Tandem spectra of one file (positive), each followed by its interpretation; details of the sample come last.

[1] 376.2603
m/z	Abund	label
208.145	40	C13H20O2+•
209.129	173	C11H17N2O2+ (loss of C10H17NO)
218.130	76	C14H18O2+•
275.177	99
292.203	256	C16H26N3O2+ (loss of C5H8O)
293.189	156
302.187	314
303.190	65
358.249	34	C21H32N3O2+ (loss of H2O)
376.260	999	C21H34N3O3+ precursor
Interpretation: [M+H]+ of C21H33N3O3, probably CC(C)(C)C(=O)Nc1cc(NC(=O)C(C)(C)C)cc(NC(=O)C(C)(C)C)c1. Confidence 0.71. Elutes at 368 s.
Ranked candidates for C21H33N3O3 [M+H]+: 71% CC(C)(C)C(=O)Nc1cc(NC(=O)C(C)(C)C)cc(NC(=O)C(C)(C)C)c1; 29% not listed

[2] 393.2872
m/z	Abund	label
209.129	46	C11H17N2O2+ (loss of C10H20N2O)
275.177	29
292.203	74
293.188	79
302.188	125	C19H26O3+•
358.249	20
376.260	999	C21H34N3O3+ (loss of NH3)
377.263	279
378.267	35
Interpretation: [M+NH4]+ of C21H33N3O3; best candidate, uncertain: CC(C)(C)C(=O)Nc1cc(NC(=O)C(C)(C)C)cc(NC(=O)C(C)(C)C)c1. Likely class: Benzene and substituted derivatives. Confidence 0.67. Elutes at 368 s.
Ranked candidates for C21H33N3O3 [M+NH4]+: 67% CC(C)(C)C(=O)Nc1cc(NC(=O)C(C)(C)C)cc(NC(=O)C(C)(C)C)c1; 5% N-[3,5-bis(2-methylbutanoylamino)phenyl]-2-methylbutanamide, CCC(C)C(=O)Nc1cc(NC(=O)C(C)CC)cc(NC(=O)C(C)CC)c1; 28% not listed

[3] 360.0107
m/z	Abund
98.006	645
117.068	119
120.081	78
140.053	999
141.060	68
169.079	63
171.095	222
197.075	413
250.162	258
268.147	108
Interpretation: Fragments with one fitting formula: 120.081 C8H10N+. No formula scored well. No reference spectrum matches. Elutes at 398 s.

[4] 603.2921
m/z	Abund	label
105.068	162
119.086	155	C9H11+
131.086	133	C10H11+
133.102	183	C10H13+
155.011	999	C3H8O5P+
203.180	200	C15H23+
269.228	263
287.238	351	C20H31O+
288.239	166
361.267	128
Interpretation: Ion formula probably C29H48O11P+. Confidence 0.73. Elutes at 401 s.

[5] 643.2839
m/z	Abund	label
176.991	145	C3H7NaO5P+
203.054	119
265.010	310
283.020	559	C6H13NaO9P+
337.272	140	C19H38NaO3+
361.275	118	C23H37O3+
463.224	449	C23H37NaO6P+ (loss of C6H12O6)
481.232	316	C23H39NaO7P+ (loss of C6H10O5)
482.241	125
643.285	999	C29H49NaO12P+ precursor
Interpretation: A weak lead: LPI 20:4, C29H49O12P, [M+Na]+. Confidence 0.57. Elutes at 402 s.

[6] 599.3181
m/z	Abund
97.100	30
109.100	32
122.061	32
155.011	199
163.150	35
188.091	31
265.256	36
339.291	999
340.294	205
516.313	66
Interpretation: Ion formula probably C27H52O12P+. A better scan would help confirm this. Elutes at 422 s.

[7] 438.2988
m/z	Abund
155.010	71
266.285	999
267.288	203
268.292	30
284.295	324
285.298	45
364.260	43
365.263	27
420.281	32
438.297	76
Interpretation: Ion formula C21H45NO6P+; adduct and structure open. Elutes at 430 s.

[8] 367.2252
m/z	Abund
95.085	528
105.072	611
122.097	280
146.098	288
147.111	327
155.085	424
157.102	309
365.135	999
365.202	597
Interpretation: Ion formula probably C22H32NaO3+. Some main peaks are unassigned, so the spectrum may be mixed. Elutes at 436 s.

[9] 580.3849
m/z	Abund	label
125.047	816	C6H7NO2+•
194.117	408	C11H16NO2+
212.129	387	C11H18NO3+
230.141	271
240.125	999
258.134	787	C12H20NO5+
516.369	785	C31H50NO5+ (loss of CH2O2 + H2O)
544.365	946	C32H50NO6+ (loss of 2 H2O)
545.368	470
562.371	589
Interpretation: Ion formula probably C32H54NO8+. Confidence 0.69. Elutes at 438 s.

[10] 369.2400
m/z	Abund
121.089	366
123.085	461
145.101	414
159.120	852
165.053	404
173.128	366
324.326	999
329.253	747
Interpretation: Ion formula probably C22H34NaO3+. A better scan would help confirm this. Some main peaks are unassigned, so the spectrum may be mixed. Elutes at 446 s.

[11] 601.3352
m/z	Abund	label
85.101	26
95.085	30
98.984	40	H4O4P+
155.011	165	C3H8O5P+
173.021	27
261.039	38
267.269	39
341.306	999	C21H41O3+
342.309	250
343.313	43
Interpretation: Likely the lipid LPI 18:0 (C27H53O12P, [M+H]+). Confidence 0.78. Elutes at 450 s.

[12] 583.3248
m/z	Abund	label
98.984	149	H4O4P+
155.011	999	C3H8O5P+
194.119	194
240.125	181
258.136	180
341.305	636	C21H41O3+
518.387	147
546.379	154
558.018	172
564.388	175
Interpretation: A weak lead: LPI 18:0, C27H53O12P, [M+H-H2O]+. Confidence 0.67. Elutes at 450 s.

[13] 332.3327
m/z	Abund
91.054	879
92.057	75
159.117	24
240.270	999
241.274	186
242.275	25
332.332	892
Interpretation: Ion formula probably C23H42N+. A better scan would help confirm this. Elutes at 453 s.

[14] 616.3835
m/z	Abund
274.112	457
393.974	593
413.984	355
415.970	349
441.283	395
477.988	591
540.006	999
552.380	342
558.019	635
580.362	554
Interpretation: Precursor loses 2 H2O to 580.362. No formula scored well. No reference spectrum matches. Elutes at 457 s.

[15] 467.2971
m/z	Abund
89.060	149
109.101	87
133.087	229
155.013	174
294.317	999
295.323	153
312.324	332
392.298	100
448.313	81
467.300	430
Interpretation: Fragments with one fitting formula: 109.101 C8H13+, 89.060 C4H9O2+. No formula scored well. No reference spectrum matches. Elutes at 465 s.

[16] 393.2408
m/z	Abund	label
81.069	31
85.101	45	C6H13+
95.085	145	C7H11+
96.088	30
98.984	313	H4O4P+
109.106	30
116.994	30
145.101	37
155.011	999	C3H8O5P+
239.237	38
Interpretation: Ion formula C19H38O6P+; adduct and structure open. Confidence 0.99. Elutes at 473 s.

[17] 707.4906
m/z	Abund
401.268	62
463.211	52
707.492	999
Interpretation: Ion formula probably C35H72NaO12+. This ion alone may not settle the call. Elutes at 485 s.

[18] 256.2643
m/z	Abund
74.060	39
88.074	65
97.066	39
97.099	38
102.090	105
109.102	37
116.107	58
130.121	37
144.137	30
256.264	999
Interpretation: Ion formula C16H34NO+; adduct and structure open. A better scan would help confirm this. Elutes at 499 s.

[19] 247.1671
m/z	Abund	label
107.060	52	C6H7N2+ (loss of C6H12N4)
124.087	999	C6H10N3+ (loss of C6H9N3)
125.090	75
148.086	145
149.095	45
165.115	138
221.148	46
Interpretation: Ion formula probably C12H19N6+. Confidence 0.74. Elutes at 532 s.

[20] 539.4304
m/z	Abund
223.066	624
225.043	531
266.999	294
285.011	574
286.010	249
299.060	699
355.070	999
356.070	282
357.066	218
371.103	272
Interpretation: No formula scored well. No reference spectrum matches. Elutes at 537 s.

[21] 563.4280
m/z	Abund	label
121.100	41
247.168	131	C14H24NaO2+
269.185	44
337.232	63
339.249	999	C18H36NaO4+
340.253	252
560.135	53
561.137	110
561.411	189
563.427	426	C32H60NaO6+ precursor
Interpretation: Ion formula probably C32H60NaO6+. Confidence 0.59. Elutes at 543 s.

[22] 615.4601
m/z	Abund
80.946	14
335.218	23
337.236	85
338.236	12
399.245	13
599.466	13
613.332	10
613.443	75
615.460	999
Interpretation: C36H64NaO6+; most likely C36H64O6 as [M+Na]+. No structure assigned. Elutes at 551 s.

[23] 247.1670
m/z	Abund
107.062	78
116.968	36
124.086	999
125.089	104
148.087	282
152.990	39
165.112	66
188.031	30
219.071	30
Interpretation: Possibly a dimer of the ion at 124.086. Fragments with one fitting formula: 165.112 C7H17O4+, 148.087 C8H10N3+, 124.086 C6H10N3+. Tentative formulas, best first: C12H19N6+ (score 0.16, explains 49%). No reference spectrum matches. Elutes at 564 s.

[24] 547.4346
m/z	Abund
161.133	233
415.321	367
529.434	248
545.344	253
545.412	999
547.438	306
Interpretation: Ion formula probably C34H59O5+. A better scan would help confirm this. Some main peaks are unassigned, so the spectrum may be mixed. Elutes at 567 s.

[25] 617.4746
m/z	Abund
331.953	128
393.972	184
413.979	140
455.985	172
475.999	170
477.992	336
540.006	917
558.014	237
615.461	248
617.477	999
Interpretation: Ion formula probably C36H66NaO6+. A better scan would help confirm this. Some main peaks are unassigned, so the spectrum may be mixed. Elutes at 570 s.

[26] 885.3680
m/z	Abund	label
119.085	573	C9H11+
120.088	91
649.211	195	C35H39O8P2+
650.215	122	C42H36O3P2+•
689.241	284	C38H43O8P2+ (loss of C15H16)
767.288	534	C44H49O8P2+ (loss of C9H10)
768.295	271	C44H50O8P2+•
807.318	340	C47H53O8P2+ (loss of C6H6)
808.326	221	C47H54O8P2+•
885.366	999	C53H59O8P2+ precursor
Interpretation: [M+H]+ of C53H58O8P2; best candidate, uncertain: CC(C)(c1ccccc1)c1ccc(OP2(=O)OCC3(CO2)COP(=O)(Oc2ccc(C(C)(C)c4ccccc4)cc2C(C)(C)c2ccccc2)OC3)c(C(C)(C)c2ccccc2)c1. Confidence 0.55. Elutes at 578 s.
Ranked candidates for C53H58O8P2 [M+H]+: 55% CC(C)(c1ccccc1)c1ccc(OP2(=O)OCC3(CO2)COP(=O)(Oc2ccc(C(C)(C)c4ccccc4)cc2C(C)(C)c2ccccc2)OC3)c(C(C)(C)c2ccccc2)c1; 45% not listed

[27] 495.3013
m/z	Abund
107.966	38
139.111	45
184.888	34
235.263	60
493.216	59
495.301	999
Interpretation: Ion formula C29H45NaO3P+; adduct and structure open. This ion alone may not settle the call. Elutes at 586 s.

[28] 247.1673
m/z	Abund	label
83.060	44	C4H7N2+ (loss of C8H12N4)
107.059	106
124.087	999	C6H10N3+ (loss of C6H9N3)
125.090	159
148.086	302
149.084	59
165.113	89	C8H13N4+ (loss of C4H6N2)
Interpretation: Ion formula probably C12H19N6+. This spectrum alone may not be enough to confirm it. Confidence 0.83. Elutes at 597 s.

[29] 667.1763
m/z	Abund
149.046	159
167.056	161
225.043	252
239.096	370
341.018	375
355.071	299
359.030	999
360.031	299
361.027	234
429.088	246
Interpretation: Likely siloxane background ion. Confidence 0.95. Elutes at 601 s.

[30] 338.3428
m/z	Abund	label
83.085	999	C6H11+
95.086	656	C7H11+
97.100	918	C7H13+
100.076	630	C5H10NO+
107.085	667	C8H11+
111.118	567	C8H15+
121.102	644	C9H13+
135.116	853	C10H15+
149.133	824	C11H17+ (loss of C11H27NO)
338.343	699	C22H44NO+ precursor
Interpretation: C22H44NO+; most likely C22H43NO as [M+H]+. No structure assigned. Likely class: Fatty Acyls. Confidence 0.95. Elutes at 618 s.

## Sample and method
Source: Homo sapiens
Mass spectrometer: maXis
Mdd onset: After HIV
Material: blood plasma
Clinical group: HIV+, Lifetime MDD
Title: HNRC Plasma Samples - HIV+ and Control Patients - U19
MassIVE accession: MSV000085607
